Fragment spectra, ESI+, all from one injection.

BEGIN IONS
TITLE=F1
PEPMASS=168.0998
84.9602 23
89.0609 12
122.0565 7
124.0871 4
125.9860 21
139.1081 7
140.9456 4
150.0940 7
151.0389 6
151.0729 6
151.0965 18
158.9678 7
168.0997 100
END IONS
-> Mass differences fit NH3 to 151.0729. Fragments with one fitting formula: 151.0965 C6H15O4+. No formula scored well. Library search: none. RT 60 s.

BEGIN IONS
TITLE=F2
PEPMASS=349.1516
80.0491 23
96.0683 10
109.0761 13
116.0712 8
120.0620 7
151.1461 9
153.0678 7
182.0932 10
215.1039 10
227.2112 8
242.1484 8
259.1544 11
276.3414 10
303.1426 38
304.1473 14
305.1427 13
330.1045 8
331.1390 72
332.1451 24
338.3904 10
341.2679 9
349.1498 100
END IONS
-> Fragments with one fitting formula: 109.0761 C6H9N2+, 80.0491 C5H6N+. No formula scored well. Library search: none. RT 65 s.

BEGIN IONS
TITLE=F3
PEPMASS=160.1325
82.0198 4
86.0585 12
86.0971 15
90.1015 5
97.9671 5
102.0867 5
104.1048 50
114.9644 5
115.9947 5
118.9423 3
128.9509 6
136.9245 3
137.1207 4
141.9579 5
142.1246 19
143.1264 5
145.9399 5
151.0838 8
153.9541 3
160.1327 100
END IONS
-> Tentative composition C8H18NO2+. RT 115 s.

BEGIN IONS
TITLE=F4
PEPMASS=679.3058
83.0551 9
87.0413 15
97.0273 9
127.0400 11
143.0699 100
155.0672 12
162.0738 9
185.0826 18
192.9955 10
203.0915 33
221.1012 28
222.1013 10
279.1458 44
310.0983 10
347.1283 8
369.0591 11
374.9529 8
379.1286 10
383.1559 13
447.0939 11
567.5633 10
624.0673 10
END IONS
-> Fragments with one fitting formula: 143.0699 C7H11O3+. No formula scored well. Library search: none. RT 126 s.

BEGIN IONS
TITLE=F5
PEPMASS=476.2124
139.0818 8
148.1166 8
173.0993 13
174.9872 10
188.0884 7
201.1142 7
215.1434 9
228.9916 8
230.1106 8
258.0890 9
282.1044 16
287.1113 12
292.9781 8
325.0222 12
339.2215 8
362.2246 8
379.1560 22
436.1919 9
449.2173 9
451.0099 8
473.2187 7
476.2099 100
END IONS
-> C20H31N5NaO7+; most likely C20H31N5O7 as [M+Na]+. No structure assigned. This ion alone may not settle the call. RT 134 s.

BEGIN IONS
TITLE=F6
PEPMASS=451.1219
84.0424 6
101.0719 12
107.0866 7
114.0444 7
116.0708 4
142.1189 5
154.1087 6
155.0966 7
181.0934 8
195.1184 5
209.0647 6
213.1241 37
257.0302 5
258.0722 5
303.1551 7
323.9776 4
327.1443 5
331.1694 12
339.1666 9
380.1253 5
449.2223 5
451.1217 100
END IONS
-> Fragments with one fitting formula: 154.1087 C6H12N5+, 116.0708 C5H10NO2+. No formula scored well. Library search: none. RT 135 s.

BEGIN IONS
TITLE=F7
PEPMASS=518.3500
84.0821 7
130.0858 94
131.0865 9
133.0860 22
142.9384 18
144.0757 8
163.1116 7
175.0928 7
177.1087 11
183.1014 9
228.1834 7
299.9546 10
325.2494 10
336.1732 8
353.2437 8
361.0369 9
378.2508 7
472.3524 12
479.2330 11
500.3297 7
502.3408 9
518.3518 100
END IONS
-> Fragments with one fitting formula: 163.1116 C11H15O+, 133.0860 C6H13O3+, 130.0858 C6H12NO2+. Commonly read as 133.0860 (polyethylene glycol unit), though other structures fit. No formula scored well. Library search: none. RT 250 s.

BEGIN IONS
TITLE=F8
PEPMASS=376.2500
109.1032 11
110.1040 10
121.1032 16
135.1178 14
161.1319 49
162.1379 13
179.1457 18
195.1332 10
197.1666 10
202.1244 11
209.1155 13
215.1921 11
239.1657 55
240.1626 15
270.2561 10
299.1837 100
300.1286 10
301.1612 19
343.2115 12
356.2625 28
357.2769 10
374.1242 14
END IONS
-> Fragments with one fitting formula: 161.1319 C12H17+. No formula scored well. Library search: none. RT 284 s.

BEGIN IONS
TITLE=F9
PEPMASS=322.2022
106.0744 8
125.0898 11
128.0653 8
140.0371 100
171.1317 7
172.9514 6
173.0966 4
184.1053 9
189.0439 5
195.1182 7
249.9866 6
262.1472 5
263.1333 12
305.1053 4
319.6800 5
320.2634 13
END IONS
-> Tentative composition C18H28NO4+. A better scan would help confirm this. Much of the strong signal is not assigned to this ion. RT 286 s.

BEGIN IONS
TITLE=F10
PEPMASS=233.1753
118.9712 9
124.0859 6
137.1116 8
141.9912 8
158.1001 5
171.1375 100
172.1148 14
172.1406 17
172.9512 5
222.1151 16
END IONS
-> C12H25O4+; most likely C12H24O4 as [M+H]+. No structure assigned. A better scan would help confirm this. RT 287 s.
Structure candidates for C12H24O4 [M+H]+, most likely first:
- 2-(2-hydroxyethoxy)ethyl octanoate, CCCCCCCC(=O)OCCOCCO 0.23
- 2-(2-hydroxyethoxy)ethyl 2-ethylhexanoate, CCCCC(CC)C(=O)OCCOCCO 0.09
- CCCC(CCC)C(=O)OCCOCCO (in silico) 0.04
- something else 0.64

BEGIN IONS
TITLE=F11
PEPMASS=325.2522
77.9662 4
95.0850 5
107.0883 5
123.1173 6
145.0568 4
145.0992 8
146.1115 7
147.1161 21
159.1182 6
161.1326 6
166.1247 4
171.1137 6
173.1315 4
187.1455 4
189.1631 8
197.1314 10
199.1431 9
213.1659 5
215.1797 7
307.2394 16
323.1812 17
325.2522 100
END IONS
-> Fragments: 215.1797 C16H23+, 197.1314 C15H17+, 189.1631 C14H21+, 147.1161 C11H15+. Tentative composition C23H33O+. May be an in-source fragment. RT 312 s.

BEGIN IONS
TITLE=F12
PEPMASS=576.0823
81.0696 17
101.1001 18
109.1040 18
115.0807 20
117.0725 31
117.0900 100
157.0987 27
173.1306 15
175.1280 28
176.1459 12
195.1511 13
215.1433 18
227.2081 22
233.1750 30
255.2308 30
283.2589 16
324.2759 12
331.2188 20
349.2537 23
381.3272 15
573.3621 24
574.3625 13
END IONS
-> Fragments with one fitting formula: 81.0696 C6H9+. No formula scored well. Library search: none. RT 544 s.

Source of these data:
Species: Homo sapiens
MS platform: maXis
Study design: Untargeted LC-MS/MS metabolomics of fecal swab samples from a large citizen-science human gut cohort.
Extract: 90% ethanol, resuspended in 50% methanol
Material: feces
Dataset: AmericanGut3K dataset
Tags: Fecal
Accession: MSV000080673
